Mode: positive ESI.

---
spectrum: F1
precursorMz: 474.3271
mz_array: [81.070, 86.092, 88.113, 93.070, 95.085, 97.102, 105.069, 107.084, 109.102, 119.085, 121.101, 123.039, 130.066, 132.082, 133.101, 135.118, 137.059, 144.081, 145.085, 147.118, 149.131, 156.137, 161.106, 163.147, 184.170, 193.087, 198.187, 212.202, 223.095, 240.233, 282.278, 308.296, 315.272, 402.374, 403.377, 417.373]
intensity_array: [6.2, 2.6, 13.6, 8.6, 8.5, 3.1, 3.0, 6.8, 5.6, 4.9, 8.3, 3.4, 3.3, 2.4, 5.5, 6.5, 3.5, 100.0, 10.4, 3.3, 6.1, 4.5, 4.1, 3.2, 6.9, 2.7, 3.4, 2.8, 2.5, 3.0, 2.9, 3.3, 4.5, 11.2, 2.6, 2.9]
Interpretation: By mass alone: 133.101 C10H13+, 121.101 C9H13+, 93.070 C7H9+, 88.113 C5H14N+, 81.070 C6H9+. Retention 583 s.

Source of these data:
Acquired on: maXis
Sample metadata: method: LC-MS/MS positive mode, maXis Q-ToF; run type: standard; material: synthetic N-acyl amide mixture from C22:3 fatty acid
Study: Synthetic mixtures of acyl amides
